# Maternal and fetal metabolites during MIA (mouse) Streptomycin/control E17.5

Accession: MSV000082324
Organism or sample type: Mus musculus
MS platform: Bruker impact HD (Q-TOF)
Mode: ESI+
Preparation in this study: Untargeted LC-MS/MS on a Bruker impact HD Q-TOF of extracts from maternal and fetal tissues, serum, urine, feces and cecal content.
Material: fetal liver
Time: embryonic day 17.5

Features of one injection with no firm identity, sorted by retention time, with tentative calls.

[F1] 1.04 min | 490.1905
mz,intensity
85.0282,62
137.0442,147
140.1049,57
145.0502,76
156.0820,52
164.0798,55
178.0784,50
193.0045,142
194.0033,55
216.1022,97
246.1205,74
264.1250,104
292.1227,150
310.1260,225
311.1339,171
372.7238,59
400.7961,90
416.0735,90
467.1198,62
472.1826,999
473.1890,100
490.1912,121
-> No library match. No formula scored well. Mass differences fit C6H12O6 to 310.1260. By mass alone: 85.0282 C4H5O2+.

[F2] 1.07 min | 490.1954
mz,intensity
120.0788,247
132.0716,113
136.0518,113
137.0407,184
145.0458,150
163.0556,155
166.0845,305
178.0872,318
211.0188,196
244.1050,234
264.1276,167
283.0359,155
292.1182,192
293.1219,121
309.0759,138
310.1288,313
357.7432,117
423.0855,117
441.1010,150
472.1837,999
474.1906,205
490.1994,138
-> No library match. Ranked ion formulas (unconfirmed): C25H27F3N3O4+, score 0.12.

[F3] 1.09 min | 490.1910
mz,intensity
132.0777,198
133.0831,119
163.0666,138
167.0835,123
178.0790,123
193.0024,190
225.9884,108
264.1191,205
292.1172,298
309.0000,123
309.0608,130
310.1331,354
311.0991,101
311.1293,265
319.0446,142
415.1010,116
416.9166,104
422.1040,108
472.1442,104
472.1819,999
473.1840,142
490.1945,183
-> Tentative composition C21H32NO12+. This scan alone may not settle the call.

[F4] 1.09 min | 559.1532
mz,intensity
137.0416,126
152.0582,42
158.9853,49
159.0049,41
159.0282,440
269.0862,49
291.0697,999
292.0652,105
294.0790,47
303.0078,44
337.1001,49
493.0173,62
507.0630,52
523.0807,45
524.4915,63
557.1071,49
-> Tentative composition C20H24N8NaO10+. This ion alone may not settle the call.

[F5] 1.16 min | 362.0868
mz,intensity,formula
97.0314,224,
119.0350,52,
136.0611,999,C4H10NO4+
137.0649,138,
139.1231,116,C8H15N2+
150.0381,138,
172.0645,86,
191.7985,103,
264.0666,82,
268.9512,103,
272.0648,116,
282.9041,103,
290.0167,138,C8H9N3O7P+
318.0227,77,C8H9N5O7P+
328.0605,52,
329.1702,65,
340.7479,52,
342.9880,77,
362.0836,452,C11H17N5O7P+ (precursor)
-> Tentative composition C11H17N5O7P+. This scan alone may not settle the call.
Ranked candidates for C11H16N5O7P [M+H]+: 0.08 COP(=O)(O)OCC1OC(n2cnc3c(N)ncnc32)C(O)C1O; 0.07 2'-O-methyladenosine 5'-monophosphate, COC1C(O)C(COP(=O)(O)O)OC1n1cnc2c(N)ncnc21; 0.04 Nc1ncnc2c1ncn2C1CC(O)C(O)C(COP(=O)(O)O)O1; 0.03 COC1C(O)C(OOP(O)CO)OC1n1cnc2c(N)ncnc21; 0.78 other

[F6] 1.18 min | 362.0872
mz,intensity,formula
85.0250,70,
116.9618,70,
119.8324,113,
136.0601,999,C4H10NO4+
137.0462,155,C5H5N4O+
185.0273,91,
215.0451,70,
228.9981,98,
249.0645,98,C8H14N2O5P+
257.9772,95,
264.9712,56,
268.0697,116,C7H15N3O6P+
279.0824,84,
291.0409,63,
300.0508,70,C9H11N5O5P+
332.9419,106,
332.9952,70,
335.0291,84,
347.0347,56,
360.1484,49,
360.2061,151,
362.0864,640,C11H17N5O7P+ (precursor)
-> Tentative composition C11H17N5O7P+. This scan alone may not settle the call.
Ranked candidates for C11H16N5O7P [M+H]+: 0.08 COP(=O)(O)OCC1OC(n2cnc3c(N)ncnc32)C(O)C1O; 0.07 2'-O-methyladenosine 5'-monophosphate, COC1C(O)C(COP(=O)(O)O)OC1n1cnc2c(N)ncnc21; 0.04 Nc1ncnc2c1ncn2C1CC(O)C(O)C(COP(=O)(O)O)O1; 0.03 COC1C(O)C(OOP(O)CO)OC1n1cnc2c(N)ncnc21; 0.78 other

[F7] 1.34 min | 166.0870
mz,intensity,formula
102.9707,75,
108.0464,82,
120.0805,999,C8H10N+
121.0855,75,
128.9492,57,
131.0507,88,
138.0544,64,C7H8NO2+
144.9585,51,
146.9408,69,
148.9411,53,
148.9741,80,
166.0863,720,C9H12NO2+ (precursor)
-> C9H12NO2+; most likely C9H11NO2 as [M+H]+. No structure assigned.
Ranked candidates: 0.18 Phenylalanine, NC(Cc1ccccc1)C(=O)O as [M+H]+; 0.10 Cinnamic acid, O=C(O)C=Cc1ccccc1 as [M+NH4]+; 0.72 other

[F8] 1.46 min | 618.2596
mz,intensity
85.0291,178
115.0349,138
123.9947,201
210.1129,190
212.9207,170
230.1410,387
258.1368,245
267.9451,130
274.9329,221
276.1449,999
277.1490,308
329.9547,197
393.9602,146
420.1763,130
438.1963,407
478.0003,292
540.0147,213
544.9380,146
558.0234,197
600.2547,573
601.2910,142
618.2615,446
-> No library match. No formula scored well. Mass differences fit C6H12O6 to 438.1963. By mass alone: 85.0291 C4H5O2+.

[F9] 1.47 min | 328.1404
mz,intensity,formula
120.0829,111,
132.0803,82,C9H10N+
143.0570,60,
150.0152,45,
178.0840,151,
179.0882,63,
198.0911,68,C13H12NO+
212.1214,43,
229.0871,48,C14H13O3+
264.1227,208,C14H18NO4+
265.1261,42,
282.1422,52,
292.1205,172,
310.1302,999,C15H20NO6+
311.1297,140,
328.1440,165,
-> Tentative composition C15H22NO7+.

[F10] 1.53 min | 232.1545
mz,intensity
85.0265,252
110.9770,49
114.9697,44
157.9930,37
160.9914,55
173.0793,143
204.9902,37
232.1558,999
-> Tentative composition C11H22NO4+.

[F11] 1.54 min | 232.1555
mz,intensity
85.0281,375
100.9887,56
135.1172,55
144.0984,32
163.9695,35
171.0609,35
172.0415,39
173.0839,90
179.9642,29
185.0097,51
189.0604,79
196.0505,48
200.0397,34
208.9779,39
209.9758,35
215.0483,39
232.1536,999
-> Tentative composition C11H22NO4+.

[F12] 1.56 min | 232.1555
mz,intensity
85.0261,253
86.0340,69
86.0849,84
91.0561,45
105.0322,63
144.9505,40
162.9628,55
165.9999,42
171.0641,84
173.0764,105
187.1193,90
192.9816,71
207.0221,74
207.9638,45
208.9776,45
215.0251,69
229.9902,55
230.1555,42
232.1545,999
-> Ion formula C11H22NO4+; adduct and structure open. This scan alone may not settle the call.

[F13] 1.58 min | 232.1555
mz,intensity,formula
85.0287,237,C4H5O2+
90.0155,34,
114.0935,40,
157.0762,27,
163.9735,26,
169.0623,29,
171.0614,40,
173.0806,193,C8H13O4+
189.0017,27,
200.0404,25,
206.0482,25,
208.9774,34,
213.8130,13,
215.0867,20,
232.1549,999,C11H22NO4+ (precursor)
-> Ion formula C11H22NO4+; adduct and structure open. Class: Fatty Acyls. This scan alone may not settle the call.

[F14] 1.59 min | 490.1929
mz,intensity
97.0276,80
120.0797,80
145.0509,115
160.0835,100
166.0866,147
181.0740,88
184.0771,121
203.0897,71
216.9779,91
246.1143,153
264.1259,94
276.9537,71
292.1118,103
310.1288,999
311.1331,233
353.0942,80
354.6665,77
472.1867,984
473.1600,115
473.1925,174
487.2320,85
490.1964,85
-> Tentative composition C21H32NO12+.

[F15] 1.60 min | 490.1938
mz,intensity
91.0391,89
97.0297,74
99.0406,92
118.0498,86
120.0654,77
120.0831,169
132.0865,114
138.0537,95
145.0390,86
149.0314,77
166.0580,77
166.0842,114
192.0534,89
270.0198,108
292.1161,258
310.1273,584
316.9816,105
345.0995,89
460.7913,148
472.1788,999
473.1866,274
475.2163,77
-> Tentative composition C21H32NO12+. This scan alone may not settle the call.

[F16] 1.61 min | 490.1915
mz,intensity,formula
87.0419,68,
98.8525,68,
132.0565,74,
162.0945,91,
166.0836,63,
276.0583,168,
288.0647,77,
292.1201,191,
310.1302,256,C15H20NO6+
311.1317,353,
342.1128,60,
344.0181,105,
372.0101,60,
390.1571,71,C20H24NO7+
391.9699,71,
397.9656,97,
398.1432,60,
407.4646,91,
425.9582,74,
472.1815,999,C21H30NO11+
473.1807,236,
490.1975,168,C21H32NO12+ (precursor)
-> Tentative composition C21H32NO12+. This scan alone may not settle the call.

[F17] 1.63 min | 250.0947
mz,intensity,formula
113.0545,105,
136.0614,999,C5H6N5+
137.0671,122,
142.0332,172,
184.0562,147,
193.0618,160,C9H9N2O3+
223.0020,88,
-> Tentative composition C10H12N5O3+. This scan alone may not settle the call.

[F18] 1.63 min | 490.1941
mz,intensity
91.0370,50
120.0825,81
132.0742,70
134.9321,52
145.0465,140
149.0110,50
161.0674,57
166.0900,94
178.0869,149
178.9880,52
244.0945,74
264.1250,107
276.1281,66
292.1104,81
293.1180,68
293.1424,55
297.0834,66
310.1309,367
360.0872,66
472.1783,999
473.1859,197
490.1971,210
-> Tentative composition C21H32NO12+. This scan alone may not settle the call.

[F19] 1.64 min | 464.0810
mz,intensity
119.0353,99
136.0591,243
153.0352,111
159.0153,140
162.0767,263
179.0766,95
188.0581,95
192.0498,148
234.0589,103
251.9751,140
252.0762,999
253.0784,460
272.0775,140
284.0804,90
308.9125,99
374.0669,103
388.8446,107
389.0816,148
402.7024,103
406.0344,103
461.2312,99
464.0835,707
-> Ion formula C14H19N5O11P+; adduct and structure open.

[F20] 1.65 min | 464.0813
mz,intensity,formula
136.0637,66,
148.0627,89,C6H6N5+
162.0811,193,
171.9804,73,C5H3NO4P+
188.0583,92,
189.0658,92,C10H9N2O2+
192.0553,126,
208.1102,117,
216.0505,79,
220.9655,111,
252.0260,149,C9H6N3O6+
252.0750,999,C7H15N3O5P+
263.0714,114,
274.9885,70,
280.9997,76,
299.0818,79,
303.1034,85,
330.0097,123,
363.0103,79,
366.9289,111,
447.3307,89,
464.0821,692,C14H19N5O11P+ (precursor)
-> [M+H]+ of C14H18N5O11P, probably N(6)-(1,2-dicarboxyethyl)-AMP, O=C(O)CC(Nc1ncnc2c1ncn2C1OC(COP(=O)(O)O)C(O)C1O)C(=O)O.
Ranked candidates for C14H18N5O11P [M+H]+: 0.87 N(6)-(1,2-dicarboxyethyl)-AMP, O=C(O)CC(Nc1ncnc2c1ncn2C1OC(COP(=O)(O)O)C(O)C1O)C(=O)O; 0.13 other

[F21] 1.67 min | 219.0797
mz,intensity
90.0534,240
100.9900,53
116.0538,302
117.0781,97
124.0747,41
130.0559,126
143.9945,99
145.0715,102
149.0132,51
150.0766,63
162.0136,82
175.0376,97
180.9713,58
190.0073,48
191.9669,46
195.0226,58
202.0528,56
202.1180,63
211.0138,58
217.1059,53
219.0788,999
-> Tentative composition C8H15N2O3S+. The call may need more than this one scan.

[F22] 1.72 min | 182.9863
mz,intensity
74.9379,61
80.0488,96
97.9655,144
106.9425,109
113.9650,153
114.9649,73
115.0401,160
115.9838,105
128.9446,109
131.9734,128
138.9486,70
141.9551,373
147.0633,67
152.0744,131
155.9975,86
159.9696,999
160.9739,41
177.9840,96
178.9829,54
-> Reads as inorganic or metal-containing ion.
